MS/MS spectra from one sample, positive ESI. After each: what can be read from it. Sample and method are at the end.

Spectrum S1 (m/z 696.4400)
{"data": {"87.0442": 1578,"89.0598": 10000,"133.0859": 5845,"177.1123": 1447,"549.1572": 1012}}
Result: Likely HO-PEG15-OH, OCCOCCOCCOCCOCCOCCOCCOCCOCCOCCOCCOCCOCCOCCOCCO (C30H62O16, [M+NH4]+). Likely class: Organooxygen compounds. Confidence 0.88. RT = 2.2 min.
Fragment ions: 87.0442: C4H7O2+; 89.0598: C4H9O2+ from *CCOCCO; 133.0859: C6H13O3+ from *CCOCCOCCO; 177.1123: C8H17O4+ from *CCOCCOCCOCCO
Chance of each structure for C30H62O16 [M+NH4]+: HO-PEG15-OH, OCCOCCOCCOCCOCCOCCOCCOCCOCCOCCOCCOCCOCCOCCOCCO (0.88); not listed (0.12)

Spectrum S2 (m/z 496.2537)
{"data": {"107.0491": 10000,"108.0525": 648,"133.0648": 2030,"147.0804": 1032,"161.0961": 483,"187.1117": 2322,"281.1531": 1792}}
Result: Tentatively OCC1OC(OC(CCc2ccc(O)cc2)CC(O)CCc2ccc(O)cc2)C(O)C(O)C1O or a related isomer (C25H34O9, [M+NH4]+). Confidence 0.52. RT = 2.3 min.
Fragment ions: 107.0491: C7H7O+; 133.0648: C9H9O+; 147.0804: C10H11O+; 161.0961: C11H13O+; 187.1117: C13H15O+
Chance of each structure for C25H34O9 [M+NH4]+: OCC1OC(OC(CCc2ccc(O)cc2)CC(O)CCc2ccc(O)cc2)C(O)C(O)C1O (0.52); OCC1OC(OC(CCc2ccc(O)cc2)C(O)CCCc2ccc(O)cc2)C(O)C(O)C1O (0.06); not listed (0.42)

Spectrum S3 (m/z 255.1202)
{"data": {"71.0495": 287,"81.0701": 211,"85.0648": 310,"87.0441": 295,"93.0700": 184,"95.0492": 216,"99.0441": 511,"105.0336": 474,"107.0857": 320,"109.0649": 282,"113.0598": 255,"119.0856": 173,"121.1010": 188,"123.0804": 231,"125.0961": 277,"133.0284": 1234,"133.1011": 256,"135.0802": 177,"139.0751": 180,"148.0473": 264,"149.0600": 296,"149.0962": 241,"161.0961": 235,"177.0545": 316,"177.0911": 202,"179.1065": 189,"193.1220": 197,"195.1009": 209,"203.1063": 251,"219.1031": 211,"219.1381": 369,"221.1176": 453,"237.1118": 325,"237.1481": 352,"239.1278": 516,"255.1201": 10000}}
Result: C11H20NaO5+; most likely C11H20O5 as [M+Na]+. No structure assigned. Confidence 0.79. RT = 2.3 min.
Fragment ions: 71.0495: C4H7O+; 81.0701: C6H9+; 85.0648: C5H9O+; 87.0441: C4H7O2+; 93.0700: C7H9+; 95.0492: C6H7O+; 99.0441: C5H7O2+; 105.0336: C7H5O+; 107.0857: C8H11+; 109.0649: C7H9O+; 113.0598: C6H9O2+; 119.0856: C9H11+; 121.1010: C9H13+; 123.0804: C8H11O+; 125.0961: C8H13O+; 133.1011: C10H13+; 135.0802: C9H11O+; 139.0751: C8H11O2+; 149.0600: C9H9O2+; 149.0962: C10H13O+; 161.0961: C11H13O+ (H7NaO4 lost); 177.0911: C11H13O2+ (H7NaO3 lost); 179.1065: C11H15O2+ (H5NaO3 lost); 195.1009: C11H15O3+ (H5NaO2 lost); 255.1201: precursor

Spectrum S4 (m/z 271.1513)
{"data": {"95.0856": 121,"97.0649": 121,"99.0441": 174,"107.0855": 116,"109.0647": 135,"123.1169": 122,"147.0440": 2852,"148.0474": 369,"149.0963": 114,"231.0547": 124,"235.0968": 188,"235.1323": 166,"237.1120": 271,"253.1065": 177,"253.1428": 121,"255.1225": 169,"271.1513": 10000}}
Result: C12H24NaO5+; most likely C12H24O5 as [M+Na]+. No structure assigned. RT = 2.3 min

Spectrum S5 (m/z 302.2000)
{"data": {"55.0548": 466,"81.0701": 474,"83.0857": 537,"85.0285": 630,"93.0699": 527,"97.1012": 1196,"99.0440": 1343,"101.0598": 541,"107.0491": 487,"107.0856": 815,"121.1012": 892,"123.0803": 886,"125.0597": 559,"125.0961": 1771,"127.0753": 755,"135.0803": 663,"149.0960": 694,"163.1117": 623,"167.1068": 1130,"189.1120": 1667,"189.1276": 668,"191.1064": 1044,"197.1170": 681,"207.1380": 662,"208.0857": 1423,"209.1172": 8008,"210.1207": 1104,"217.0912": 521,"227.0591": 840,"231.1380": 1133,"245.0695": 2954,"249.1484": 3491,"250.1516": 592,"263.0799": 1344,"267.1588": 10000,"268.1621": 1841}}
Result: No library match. No confident formula. By mass alone: 121.1012 C9H13+, 107.0856 C8H11+, 97.1012 C7H13+, 93.0699 C7H9+, 85.0285 C4H5O2+, 83.0857 C6H11+. RT = 2.3 min

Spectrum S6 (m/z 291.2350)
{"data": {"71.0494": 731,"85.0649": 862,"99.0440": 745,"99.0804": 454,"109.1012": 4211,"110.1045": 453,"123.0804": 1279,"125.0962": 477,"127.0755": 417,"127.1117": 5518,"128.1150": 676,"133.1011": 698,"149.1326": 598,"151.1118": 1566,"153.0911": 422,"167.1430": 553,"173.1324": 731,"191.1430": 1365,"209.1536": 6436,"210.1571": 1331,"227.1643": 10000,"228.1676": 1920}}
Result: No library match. No confident formula. RT = 2.2 min

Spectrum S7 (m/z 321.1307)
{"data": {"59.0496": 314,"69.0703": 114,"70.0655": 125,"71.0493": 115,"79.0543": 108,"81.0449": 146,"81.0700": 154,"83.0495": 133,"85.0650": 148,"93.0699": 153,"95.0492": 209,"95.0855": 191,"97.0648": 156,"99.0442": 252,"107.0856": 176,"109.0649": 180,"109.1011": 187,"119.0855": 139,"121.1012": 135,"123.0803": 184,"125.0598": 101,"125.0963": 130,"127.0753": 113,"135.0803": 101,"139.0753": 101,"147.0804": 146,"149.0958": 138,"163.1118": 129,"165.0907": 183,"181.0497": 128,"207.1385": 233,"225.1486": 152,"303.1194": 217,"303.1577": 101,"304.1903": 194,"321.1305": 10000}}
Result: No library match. No confident formula. Precursor loses H2O to 303.1194. By mass alone: 121.1012 C9H13+, 119.0855 C9H11+, 109.1011 C8H13+, 107.0856 C8H11+, 95.0855 C7H11+, 93.0699 C7H9+, 81.0700 C6H9+, 81.0449 C4H5N2+, 79.0543 C6H7+, 70.0655 C4H8N+, 69.0703 C5H9+, 59.0496 C3H7O+. Commonly read as 70.0655 (proline immonium), though other structures fit. RT = 2.2 min

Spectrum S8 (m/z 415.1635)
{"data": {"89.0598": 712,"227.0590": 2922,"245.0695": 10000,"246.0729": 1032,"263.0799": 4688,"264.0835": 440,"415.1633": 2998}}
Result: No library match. Ranked ion formulas (unconfirmed): C16H33O8P2+ (100% of fragment height). By mass alone: 89.0598 C4H9O2+. RT = 2.3 min

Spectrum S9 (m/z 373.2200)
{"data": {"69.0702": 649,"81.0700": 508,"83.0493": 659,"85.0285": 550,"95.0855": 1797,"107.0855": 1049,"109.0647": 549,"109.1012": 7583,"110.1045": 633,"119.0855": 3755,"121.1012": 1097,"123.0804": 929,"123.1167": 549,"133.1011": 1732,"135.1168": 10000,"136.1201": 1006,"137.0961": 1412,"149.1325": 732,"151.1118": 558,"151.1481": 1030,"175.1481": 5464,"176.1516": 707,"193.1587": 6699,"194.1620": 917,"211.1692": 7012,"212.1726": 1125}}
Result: C19H33O7+; most likely C19H32O7 as [M+H]+. No structure assigned. Likely class: Fatty Acyls. Confidence 0.98. RT = 2.3 min.
Fragment ions: 69.0702: C5H9+; 81.0700: C6H9+; 83.0493: C5H7O+; 85.0285: C4H5O2+; 95.0855: C7H11+; 107.0855: C8H11+; 109.0647: C7H9O+; 109.1012: C8H13+; 119.0855: C9H11+; 121.1012: C9H13+; 123.0804: C8H11O+; 123.1167: C9H15+; 133.1011: C10H13+; 135.1168: C10H15+; 137.0961: C9H13O+; 149.1325: C11H17+; 151.1118: C10H15O+; 151.1481: C11H19+; 175.1481: C13H19+; 193.1587: C13H21O+; 211.1692: C13H23O2+
Chance of each structure for C19H32O7 [M+H]+: CC1=CC(=O)CC(C)(C)C1CCC(C)OC1OC(CO)C(O)C(O)C1O (0.12); not listed (0.88)

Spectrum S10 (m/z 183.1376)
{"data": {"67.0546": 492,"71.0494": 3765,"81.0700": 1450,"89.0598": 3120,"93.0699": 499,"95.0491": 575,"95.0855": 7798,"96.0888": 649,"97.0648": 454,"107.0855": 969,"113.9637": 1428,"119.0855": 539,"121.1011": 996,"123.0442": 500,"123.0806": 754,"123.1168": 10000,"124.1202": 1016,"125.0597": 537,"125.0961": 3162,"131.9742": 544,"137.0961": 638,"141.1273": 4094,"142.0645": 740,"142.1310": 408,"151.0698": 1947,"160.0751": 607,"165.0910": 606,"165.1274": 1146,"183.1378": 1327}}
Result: C11H19O2+; most likely C11H18O2 as [M+H]+. No structure assigned. Confidence 0.86. RT = 2.2 min.
Fragment ions: 67.0546: C5H7+; 71.0494: C4H7O+; 81.0700: C6H9+; 93.0699: C7H9+ (C4H10O2 lost); 95.0491: C6H7O+ (C5H12O lost); 95.0855: C7H11+ (C4H8O2 lost); 97.0648: C6H9O+ (C5H10O lost); 107.0855: C8H11+ (C3H8O2 lost); 119.0855: C9H11+ (C2H8O2 lost); 121.1011: C9H13+ (C2H6O2 lost); 123.0806: C8H11O+ (C3H8O lost); 123.1168: C9H15+ (C2H4O2 lost); 125.0597: C7H9O2+ (C4H10 lost); 125.0961: C8H13O+ (C3H6O lost); 137.0961: C9H13O+ (C2H6O lost); 141.1273: C9H17O+ (C2H2O lost); 165.1274: C11H17O+ (H2O lost); 183.1378: precursor

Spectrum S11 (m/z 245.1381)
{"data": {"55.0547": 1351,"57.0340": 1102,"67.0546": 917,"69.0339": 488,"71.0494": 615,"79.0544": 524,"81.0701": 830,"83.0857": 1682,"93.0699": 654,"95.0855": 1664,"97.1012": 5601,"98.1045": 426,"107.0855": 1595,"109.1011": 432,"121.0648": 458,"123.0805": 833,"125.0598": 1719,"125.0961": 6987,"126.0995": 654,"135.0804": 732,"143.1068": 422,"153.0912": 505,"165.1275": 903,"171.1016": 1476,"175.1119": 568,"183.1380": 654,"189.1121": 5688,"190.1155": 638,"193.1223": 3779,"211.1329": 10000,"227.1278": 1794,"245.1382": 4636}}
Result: Ion formula C12H21O5+; adduct and structure open. Confidence 1.00. RT = 2.2 min.
Fragment ions: 55.0547: C4H7+; 57.0340: C3H5O+; 67.0546: C5H7+; 69.0339: C4H5O+; 71.0494: C4H7O+; 79.0544: C6H7+; 81.0701: C6H9+; 83.0857: C6H11+; 93.0699: C7H9+; 95.0855: C7H11+; 97.1012: C7H13+; 107.0855: C8H11+; 109.1011: C8H13+; 121.0648: C8H9O+; 123.0805: C8H11O+; 125.0598: C7H9O2+; 125.0961: C8H13O+; 135.0804: C9H11O+; 143.1068: C8H15O2+; 153.0912: C9H13O2+ (C3H8O3 lost); 165.1275: C11H17O+ (CH4O4 lost); 171.1016: C9H15O3+ (C3H6O2 lost); 183.1380: C11H19O2+ (CH2O3 lost); 189.1121: C9H17O4+ (C3H4O lost); 227.1278: C12H19O4+ (H2O lost); 245.1382: precursor

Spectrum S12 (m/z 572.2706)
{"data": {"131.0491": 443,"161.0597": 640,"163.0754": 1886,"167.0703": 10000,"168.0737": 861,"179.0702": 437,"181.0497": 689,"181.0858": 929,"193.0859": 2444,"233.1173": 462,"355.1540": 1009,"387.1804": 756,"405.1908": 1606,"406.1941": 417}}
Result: Tentatively Ssioriside, COc1cc(CC(CO)C(COC2OCC(O)C(O)C2O)Cc2cc(OC)c(O)c(OC)c2)cc(OC)c1O or a related isomer (C27H38O12, [M+NH4]+). Likely class: Lignan glycosides. Confidence 0.69. RT = 2.2 min.
Fragment ions: 131.0491: C9H7O+; 161.0597: C10H9O2+; 163.0754: C10H11O2+; 167.0703: C9H11O3+; 179.0702: C10H11O3+; 181.0497: C9H9O4+; 181.0858: C10H13O3+; 193.0859: C11H13O3+; 233.1173: C14H17O3+; 405.1908: C22H29O7+
Chance of each structure for C27H38O12 [M+NH4]+: Ssioriside, COc1cc(CC(CO)C(COC2OCC(O)C(O)C2O)Cc2cc(OC)c(O)c(OC)c2)cc(OC)c1O (0.69); not listed (0.31)

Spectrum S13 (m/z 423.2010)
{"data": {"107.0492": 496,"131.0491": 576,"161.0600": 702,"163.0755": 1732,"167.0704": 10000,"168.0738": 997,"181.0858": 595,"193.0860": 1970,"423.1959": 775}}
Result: Tentatively 5,5'-Dimethoxysecoisolariciresinol, COc1cc(CC(CO)C(CO)Cc2cc(OC)c(O)c(OC)c2)cc(OC)c1O (C22H30O8, [M+H]+). Likely class: Dibenzylbutane lignans. Confidence 0.56. RT = 2.2 min.
Fragment ions: 107.0492: C7H7O+; 131.0491: C9H7O+; 161.0600: C10H9O2+; 163.0755: C10H11O2+; 167.0704: C9H11O3+; 181.0858: C10H13O3+; 193.0860: C11H13O3+
Chance of each structure for C22H30O8 [M+H]+: 5,5'-Dimethoxysecoisolariciresinol, COc1cc(CC(CO)C(CO)Cc2cc(OC)c(O)c(OC)c2)cc(OC)c1O (0.56); COc1cc(CC(O)C(O)CC(O)CCc2cc(OC)c(O)c(OC)c2)ccc1O (0.04); not listed (0.40)

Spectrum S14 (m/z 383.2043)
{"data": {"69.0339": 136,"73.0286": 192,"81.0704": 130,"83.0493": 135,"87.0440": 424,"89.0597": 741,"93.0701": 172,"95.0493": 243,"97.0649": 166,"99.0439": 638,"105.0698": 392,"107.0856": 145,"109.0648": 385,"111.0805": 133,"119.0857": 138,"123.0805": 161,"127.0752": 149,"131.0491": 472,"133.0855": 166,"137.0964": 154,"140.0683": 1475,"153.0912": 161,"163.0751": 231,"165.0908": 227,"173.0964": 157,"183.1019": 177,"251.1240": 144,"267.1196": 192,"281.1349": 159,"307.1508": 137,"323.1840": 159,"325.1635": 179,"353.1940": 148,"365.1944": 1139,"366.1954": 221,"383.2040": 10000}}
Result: C18H32NaO7+; most likely C18H32O7 as [M+Na]+. No structure assigned. A better scan would help confirm this. Confidence 0.73. RT = 2.2 min.
Fragment ions: 69.0339: C4H5O+; 73.0286: C3H5O2+; 81.0704: C6H9+; 83.0493: C5H7O+; 87.0440: C4H7O2+; 89.0597: C4H9O2+; 93.0701: C7H9+; 95.0493: C6H7O+; 97.0649: C6H9O+; 99.0439: C5H7O2+; 105.0698: C8H9+; 107.0856: C8H11+; 109.0648: C7H9O+; 111.0805: C7H11O+; 119.0857: C9H11+; 123.0805: C8H11O+; 127.0752: C7H11O2+; 131.0491: C9H7O+; 133.0855: C6H13O3+; 137.0964: C9H13O+; 153.0912: C9H13O2+; 163.0751: C10H11O2+; 165.0908: C10H13O2+; 173.0964: C12H13O+; 183.1019: C10H15O3+; 251.1240: C12H20NaO4+; 267.1196: C12H20NaO5+; 281.1349: C13H22NaO5+; 307.1508: C15H24NaO5+ (C3H8O2 lost); 323.1840: C16H28NaO5+ (C2H4O2 lost); 353.1940: C17H30NaO6+ (CH2O lost); 365.1944: C18H30NaO6+ (H2O lost); 383.2040: precursor

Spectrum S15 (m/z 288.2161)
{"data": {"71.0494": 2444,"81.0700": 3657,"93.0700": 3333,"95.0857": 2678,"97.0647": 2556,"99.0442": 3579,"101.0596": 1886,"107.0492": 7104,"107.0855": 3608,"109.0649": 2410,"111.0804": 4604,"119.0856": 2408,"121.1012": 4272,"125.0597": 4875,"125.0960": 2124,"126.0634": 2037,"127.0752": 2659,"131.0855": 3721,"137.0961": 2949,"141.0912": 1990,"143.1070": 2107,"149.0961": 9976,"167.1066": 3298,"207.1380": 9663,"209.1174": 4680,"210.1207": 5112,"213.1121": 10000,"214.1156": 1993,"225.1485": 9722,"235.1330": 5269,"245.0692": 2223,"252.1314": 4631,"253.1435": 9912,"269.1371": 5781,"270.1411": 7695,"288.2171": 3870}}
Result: Best ion formula, uncertain: C15H30NO4+. A better scan would help confirm this. Confidence 0.86. RT = 2.3 min.
Fragment ions: 71.0494: C4H7O+; 81.0700: C6H9+; 93.0700: C7H9+; 95.0857: C7H11+; 97.0647: C6H9O+; 99.0442: C5H7O2+; 101.0596: C5H9O2+; 107.0492: C7H7O+; 107.0855: C8H11+; 109.0649: C7H9O+; 111.0804: C7H11O+; 119.0856: C9H11+; 121.1012: C9H13+; 125.0597: C7H9O2+; 125.0960: C8H13O+; 127.0752: C7H11O2+; 131.0855: C10H11+; 137.0961: C9H13O+; 141.0912: C8H13O2+; 143.1070: C8H15O2+; 149.0961: C10H13O+; 207.1380: C13H19O2+ (C2H11NO2 lost); 225.1485: C13H21O3+ (C2H9NO lost); 288.2171: precursor

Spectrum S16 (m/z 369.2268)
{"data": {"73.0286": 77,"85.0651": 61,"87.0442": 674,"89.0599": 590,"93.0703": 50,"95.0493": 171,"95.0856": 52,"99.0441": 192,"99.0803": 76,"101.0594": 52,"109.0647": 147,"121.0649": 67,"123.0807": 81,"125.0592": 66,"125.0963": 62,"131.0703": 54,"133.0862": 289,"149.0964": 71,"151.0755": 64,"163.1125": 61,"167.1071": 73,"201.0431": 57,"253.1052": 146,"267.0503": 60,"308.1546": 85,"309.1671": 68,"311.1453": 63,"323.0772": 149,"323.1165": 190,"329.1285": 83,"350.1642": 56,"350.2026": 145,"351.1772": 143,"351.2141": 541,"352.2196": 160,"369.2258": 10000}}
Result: C20H33O6+; most likely C20H32O6 as [M+H]+. No structure assigned. A better scan would help confirm this. Confidence 0.72. RT = 2.2 min.
Fragment ions: 73.0286: C3H5O2+; 85.0651: C5H9O+; 87.0442: C4H7O2+; 89.0599: C4H9O2+; 93.0703: C7H9+; 95.0493: C6H7O+; 95.0856: C7H11+; 99.0441: C5H7O2+; 99.0803: C6H11O+; 101.0594: C5H9O2+; 109.0647: C7H9O+; 121.0649: C8H9O+; 123.0807: C8H11O+; 125.0592: C7H9O2+; 125.0963: C8H13O+; 131.0703: C6H11O3+; 133.0862: C6H13O3+; 149.0964: C10H13O+; 151.0755: C9H11O2+; 163.1125: C11H15O+; 167.1071: C10H15O2+; 369.2258: precursor

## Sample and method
Organism or sample type: Homo sapiens
Instrument: Q Exactive
Time: day 1
Material: oral cavity swab
Method: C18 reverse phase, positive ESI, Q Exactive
Extract: ethanol-water (9:1)
Tags: SEED, untargeted metabolomics, fecal
Repository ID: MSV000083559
